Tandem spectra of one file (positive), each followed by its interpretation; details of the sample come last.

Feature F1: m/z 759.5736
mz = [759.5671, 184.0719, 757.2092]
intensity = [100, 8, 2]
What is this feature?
Tentatively the lipid PC 34:2 (C42H80NO8P, [M+H]+). What was isolated is the M+1 isotope of that ion. Estimated probability 0.67. Observed at 9.3 min.

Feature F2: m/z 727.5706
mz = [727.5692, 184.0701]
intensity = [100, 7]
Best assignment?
Best ion formula, uncertain: C41H80N2O6P+. This scan alone may not settle the call. Observed at 7.9 min.

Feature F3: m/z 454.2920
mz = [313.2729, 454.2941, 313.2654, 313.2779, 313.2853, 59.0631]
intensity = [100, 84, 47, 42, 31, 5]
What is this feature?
Tentatively the lipid LPE 16:0 (C21H44NO7P, [M+H]+). Another ion of the same compound would help confirm this. Estimated probability 0.59. Observed at 2.8 min.
Peak formulas, by exact mass: 313.2729 C19H37O3+; 454.2941 precursor

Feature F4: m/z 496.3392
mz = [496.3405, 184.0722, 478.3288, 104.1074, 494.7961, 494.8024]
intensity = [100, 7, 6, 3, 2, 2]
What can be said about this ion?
Best ion formula, uncertain: C24H51NO7P+. Observed at 2.9 min.

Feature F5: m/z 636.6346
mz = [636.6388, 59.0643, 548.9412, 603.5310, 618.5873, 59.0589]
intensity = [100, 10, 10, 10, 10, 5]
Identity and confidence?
Likely inorganic or metal-containing ion. Estimated probability 0.65. Observed at 13.9 min.

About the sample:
Organism: Homo sapiens
Preparation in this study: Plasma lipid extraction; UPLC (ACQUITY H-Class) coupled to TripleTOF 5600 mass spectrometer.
Clinical group: cervical intraepithelial neoplasia grade 2/3
Material: plasma
Data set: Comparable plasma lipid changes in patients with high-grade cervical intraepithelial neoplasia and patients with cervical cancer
